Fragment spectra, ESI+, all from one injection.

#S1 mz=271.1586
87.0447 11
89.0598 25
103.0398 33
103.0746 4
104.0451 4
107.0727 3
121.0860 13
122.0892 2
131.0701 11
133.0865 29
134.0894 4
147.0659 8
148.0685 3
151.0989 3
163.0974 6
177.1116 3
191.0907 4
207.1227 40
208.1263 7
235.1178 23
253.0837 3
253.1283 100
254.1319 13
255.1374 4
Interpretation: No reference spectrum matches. Formula: undetermined. Small ions: 121.0860 C5H13O3+. tR 1.9 min.

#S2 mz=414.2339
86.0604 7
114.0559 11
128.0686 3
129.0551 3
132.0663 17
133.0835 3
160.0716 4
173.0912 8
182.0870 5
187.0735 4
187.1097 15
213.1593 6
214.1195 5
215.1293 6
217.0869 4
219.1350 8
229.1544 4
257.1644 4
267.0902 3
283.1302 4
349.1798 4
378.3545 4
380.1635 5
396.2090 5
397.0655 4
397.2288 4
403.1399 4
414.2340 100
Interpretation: Ion formula probably C18H32N5O6+. This scan alone may not settle the call. tR 2.1 min.
Peaks:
- 414.2340 C18H32N5O6+ precursor
- 283.1302 C13H19N2O5+
- 257.1644 C16H21N2O+
- 229.1544 C11H21N2O3+
- 219.1350 C9H19N2O4+
- 217.0869 C13H13O3+
- 214.1195 C9H16N3O3+
- 213.1593 C11H21N2O2+
- 187.0735 C10H9N3O+•
- 160.0716 C5H10N3O3+
- 132.0663 C5H10NO3+
- 129.0551 C6H9O3+
- 114.0559 C5H8NO2+
- 86.0604 C4H8NO+

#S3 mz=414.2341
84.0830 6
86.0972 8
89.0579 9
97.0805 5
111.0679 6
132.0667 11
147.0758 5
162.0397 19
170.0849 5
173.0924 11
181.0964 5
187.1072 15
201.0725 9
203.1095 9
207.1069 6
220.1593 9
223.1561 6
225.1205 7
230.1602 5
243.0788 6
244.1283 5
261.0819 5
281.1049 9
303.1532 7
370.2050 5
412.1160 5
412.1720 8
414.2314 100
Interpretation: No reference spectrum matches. Formula: undetermined. Small ions: 173.0924 C7H13N2O3+, 86.0972 C5H12N+. tR 2.0 min.

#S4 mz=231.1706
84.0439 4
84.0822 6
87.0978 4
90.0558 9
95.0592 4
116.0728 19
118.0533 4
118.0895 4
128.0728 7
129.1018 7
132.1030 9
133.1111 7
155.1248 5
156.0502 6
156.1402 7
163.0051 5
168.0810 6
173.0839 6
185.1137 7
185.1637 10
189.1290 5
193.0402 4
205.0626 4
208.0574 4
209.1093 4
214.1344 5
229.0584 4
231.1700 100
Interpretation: Ion formula C11H23N2O3+; adduct and structure open. This scan alone may not settle the call. tR 2.0 min.

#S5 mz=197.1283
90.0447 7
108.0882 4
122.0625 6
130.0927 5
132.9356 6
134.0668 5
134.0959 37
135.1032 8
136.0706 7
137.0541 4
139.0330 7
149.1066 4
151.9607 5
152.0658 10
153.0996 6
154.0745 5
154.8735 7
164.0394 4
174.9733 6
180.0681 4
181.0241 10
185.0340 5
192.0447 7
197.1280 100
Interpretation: Ion formula probably C10H17N2O2+. tR 2.1 min.

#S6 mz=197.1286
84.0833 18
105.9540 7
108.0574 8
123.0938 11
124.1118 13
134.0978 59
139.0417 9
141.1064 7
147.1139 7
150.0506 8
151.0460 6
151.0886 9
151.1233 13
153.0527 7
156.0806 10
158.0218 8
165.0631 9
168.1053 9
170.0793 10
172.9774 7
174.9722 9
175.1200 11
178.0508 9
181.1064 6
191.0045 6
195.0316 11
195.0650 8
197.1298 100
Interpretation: Ion formula probably C10H17N2O2+. tR 2.0 min.

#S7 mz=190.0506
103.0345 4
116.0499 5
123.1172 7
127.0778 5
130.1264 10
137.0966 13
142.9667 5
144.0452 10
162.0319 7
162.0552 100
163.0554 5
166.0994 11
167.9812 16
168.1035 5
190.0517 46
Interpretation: Tentatively Kynurenic acid, O=C(O)c1cc(=O)c2ccccc2[nH]1 (C10H7NO3, [M+H]+). This scan alone may not settle the call. tR 1.9 min.
Peaks:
- 190.0517 C10H8NO3+ precursor
- 162.0552 C9H8NO2+
- 144.0452 C9H6NO+
- 116.0499 C8H6N+
Ranked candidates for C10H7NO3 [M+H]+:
- 0.69 Kynurenic acid, O=C(O)c1cc(=O)c2ccccc2[nH]1
- 0.31 none of these

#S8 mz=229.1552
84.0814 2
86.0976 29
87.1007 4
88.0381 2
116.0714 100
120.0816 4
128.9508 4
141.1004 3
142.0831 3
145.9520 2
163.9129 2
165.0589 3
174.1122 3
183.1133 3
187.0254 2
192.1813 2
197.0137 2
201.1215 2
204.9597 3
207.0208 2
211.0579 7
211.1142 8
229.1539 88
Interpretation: Likely formula C11H20N2O3 ([M+H]+, ion C11H21N2O3+). This scan alone may not settle the call. tR 1.9 min.
Peaks:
- 229.1539 C11H21N2O3+ precursor
- 116.0714 C5H10NO2+
- 86.0976 C5H12N+
Ranked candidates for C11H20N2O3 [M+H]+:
- 0.27 Leucylproline, CC(C)CC(N)C(=O)N1CCCC1C(=O)O
- 0.14 H-Ile-Pro-OH, CCC(C)C(N)C(=O)N1CCCC1C(=O)O
- 0.59 none of these

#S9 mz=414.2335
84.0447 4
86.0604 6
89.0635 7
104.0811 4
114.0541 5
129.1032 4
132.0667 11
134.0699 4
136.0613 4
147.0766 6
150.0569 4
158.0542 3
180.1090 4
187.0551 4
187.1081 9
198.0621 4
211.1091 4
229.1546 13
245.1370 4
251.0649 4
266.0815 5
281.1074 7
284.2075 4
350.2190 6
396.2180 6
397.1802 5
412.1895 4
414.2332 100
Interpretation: Ion formula probably C18H32N5O6+. This scan alone may not settle the call. tR 2.1 min.
Peaks:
- 414.2332 C18H32N5O6+ precursor
- 350.2190 C17H28N5O3+
- 229.1546 C11H21N2O3+
- 211.1091 C10H15N2O3+
- 198.0621 C6H8N5O3+
- 187.1081 C8H15N2O3+
- 147.0766 C5H11N2O3+
- 132.0667 C5H10NO3+
- 129.1032 C6H13N2O+
- 104.0811 C3H10N3O+
- 86.0604 C4H8NO+
- 84.0447 C4H6NO+

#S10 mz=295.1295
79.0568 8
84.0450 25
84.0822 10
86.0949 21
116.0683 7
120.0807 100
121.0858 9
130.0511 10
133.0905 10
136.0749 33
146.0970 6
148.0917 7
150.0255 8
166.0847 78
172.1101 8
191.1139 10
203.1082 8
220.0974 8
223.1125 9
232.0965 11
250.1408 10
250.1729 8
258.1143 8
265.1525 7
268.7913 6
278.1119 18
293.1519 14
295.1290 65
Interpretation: [M+H]+ of C14H18N2O5; a weak lead is Glutamylphenylalanine, NC(CCC(=O)NC(Cc1ccccc1)C(=O)O)C(=O)O or something close to it. Class: Carboxylic acids and derivatives. tR 2.0 min.
Peaks:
- 295.1290 C14H19N2O5+ precursor
- 232.0965 C13H14NO3+
- 220.0974 C12H14NO3+
- 146.0970 C10H12N+
- 130.0511 C5H8NO3+
- 120.0807 C8H10N+
- 84.0450 C4H6NO+
Ranked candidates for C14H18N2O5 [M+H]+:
- 0.36 Glutamylphenylalanine, NC(CCC(=O)NC(Cc1ccccc1)C(=O)O)C(=O)O
- 0.64 none of these

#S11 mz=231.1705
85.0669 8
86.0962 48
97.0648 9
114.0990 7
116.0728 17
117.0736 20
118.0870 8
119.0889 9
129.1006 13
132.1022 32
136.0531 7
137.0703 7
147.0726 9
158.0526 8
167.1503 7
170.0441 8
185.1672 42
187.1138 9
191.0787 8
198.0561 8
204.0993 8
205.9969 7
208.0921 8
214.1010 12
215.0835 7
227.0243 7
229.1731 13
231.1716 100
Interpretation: Ion formula C11H23N2O3+; adduct and structure open. tR 2.0 min.

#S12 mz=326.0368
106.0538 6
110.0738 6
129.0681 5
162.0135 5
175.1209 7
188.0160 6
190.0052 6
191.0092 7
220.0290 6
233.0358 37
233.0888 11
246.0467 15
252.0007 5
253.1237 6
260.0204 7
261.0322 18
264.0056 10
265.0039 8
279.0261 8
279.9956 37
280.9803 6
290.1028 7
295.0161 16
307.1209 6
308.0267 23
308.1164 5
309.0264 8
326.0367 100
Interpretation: [M+H]+ of C11H11N5O3S2, probably Urothion, CSc1c(C(O)CO)sc2nc3nc(N)[nH]c(=O)c3nc12. tR 2.1 min.

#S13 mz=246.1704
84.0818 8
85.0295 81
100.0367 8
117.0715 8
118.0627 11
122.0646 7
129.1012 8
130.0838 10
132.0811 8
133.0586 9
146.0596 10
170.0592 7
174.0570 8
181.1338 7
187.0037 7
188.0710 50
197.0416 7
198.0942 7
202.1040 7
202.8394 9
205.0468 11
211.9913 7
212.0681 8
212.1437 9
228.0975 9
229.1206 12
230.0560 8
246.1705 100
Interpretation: Ion formula C12H24NO4+; adduct and structure open. This scan alone may not settle the call. tR 2.0 min.

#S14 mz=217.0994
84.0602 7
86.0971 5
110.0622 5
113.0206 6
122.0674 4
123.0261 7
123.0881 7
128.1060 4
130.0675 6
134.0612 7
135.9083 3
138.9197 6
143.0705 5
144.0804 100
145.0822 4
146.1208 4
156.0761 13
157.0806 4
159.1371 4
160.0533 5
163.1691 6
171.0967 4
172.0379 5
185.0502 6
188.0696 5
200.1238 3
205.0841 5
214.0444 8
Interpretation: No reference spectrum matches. Formula: undetermined. Small ions: 86.0971 C5H12N+. tR 2.0 min.

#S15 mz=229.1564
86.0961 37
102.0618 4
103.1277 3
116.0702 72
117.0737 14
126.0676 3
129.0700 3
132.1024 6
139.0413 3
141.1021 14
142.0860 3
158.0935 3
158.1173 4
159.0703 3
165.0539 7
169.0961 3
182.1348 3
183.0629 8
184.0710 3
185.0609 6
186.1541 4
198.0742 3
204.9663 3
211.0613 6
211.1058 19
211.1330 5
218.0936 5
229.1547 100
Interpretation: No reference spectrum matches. Formula: undetermined. Small ions: 132.1024 C6H14NO2+. tR 1.9 min.

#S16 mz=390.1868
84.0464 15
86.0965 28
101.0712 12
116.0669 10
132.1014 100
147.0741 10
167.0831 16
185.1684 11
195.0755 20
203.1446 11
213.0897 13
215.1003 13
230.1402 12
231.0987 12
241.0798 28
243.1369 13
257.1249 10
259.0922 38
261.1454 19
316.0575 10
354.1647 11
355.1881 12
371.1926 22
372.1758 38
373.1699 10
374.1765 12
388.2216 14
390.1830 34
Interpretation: Ion formula probably C16H28N3O8+. tR 1.9 min.
Peaks:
- 261.1454 C11H21N2O5+
- 259.0922 C10H15N2O6+
- 243.1369 C14H17N3O+•
- 231.0987 C9H15N2O5+
- 230.1402 C11H20NO4+
- 213.0897 C12H11N3O+•
- 132.1014 C6H14NO2+
- 101.0712 C4H9N2O+
- 86.0965 C5H12N+
Ranked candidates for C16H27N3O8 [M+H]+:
- 0.19 Glu-Glu-Ile, CCC(C)C(NC(=O)C(CCC(=O)O)NC(=O)C(N)CCC(=O)O)C(=O)O
- 0.17 Glu-Glu-Leu, CC(C)CC(NC(=O)C(CCC(=O)O)NC(=O)C(N)CCC(=O)O)C(=O)O
- 0.04 CC(CC(N)C(=O)O)C(C(=O)C(N)CCC(=O)O)C(=O)C(N)CCC(=O)O
- 0.60 none of these

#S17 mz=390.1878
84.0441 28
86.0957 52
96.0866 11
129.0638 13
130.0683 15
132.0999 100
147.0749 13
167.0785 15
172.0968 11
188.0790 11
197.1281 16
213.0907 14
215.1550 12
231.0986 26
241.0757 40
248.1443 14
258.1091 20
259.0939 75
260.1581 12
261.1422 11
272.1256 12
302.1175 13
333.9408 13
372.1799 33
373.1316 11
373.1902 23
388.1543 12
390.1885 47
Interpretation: Ion formula probably C16H28N3O8+. This scan alone may not settle the call. tR 1.9 min.

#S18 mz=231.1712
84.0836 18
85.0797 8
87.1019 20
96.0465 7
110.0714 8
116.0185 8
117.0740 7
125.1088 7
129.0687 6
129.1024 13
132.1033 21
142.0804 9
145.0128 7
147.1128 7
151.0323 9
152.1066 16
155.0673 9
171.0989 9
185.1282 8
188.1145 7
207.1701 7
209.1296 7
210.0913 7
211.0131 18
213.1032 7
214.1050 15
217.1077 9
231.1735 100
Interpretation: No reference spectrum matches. Formula: undetermined. Small ions: 147.1128 C6H15N2O2+, 129.1024 C6H13N2O+. tR 2.0 min.

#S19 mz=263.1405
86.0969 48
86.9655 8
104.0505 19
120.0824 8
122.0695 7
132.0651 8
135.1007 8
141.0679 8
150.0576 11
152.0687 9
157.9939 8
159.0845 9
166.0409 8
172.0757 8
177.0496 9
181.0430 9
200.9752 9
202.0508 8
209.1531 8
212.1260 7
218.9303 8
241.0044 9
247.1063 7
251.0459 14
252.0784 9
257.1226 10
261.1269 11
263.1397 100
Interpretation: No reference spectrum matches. Formula: undetermined. Small ions: 86.0969 C5H12N+. tR 2.0 min.

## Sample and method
Organism: Homo sapiens
Acquired on: maXis impact HD
Preparation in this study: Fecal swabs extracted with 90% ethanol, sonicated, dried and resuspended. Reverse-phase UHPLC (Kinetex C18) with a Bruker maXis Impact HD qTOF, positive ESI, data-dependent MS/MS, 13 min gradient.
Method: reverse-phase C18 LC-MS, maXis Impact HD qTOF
Material: stool (fecal swab)
Extract: 90% ethanol-water
Dataset: American Gut Phase 1 - Metabolomics
Accession: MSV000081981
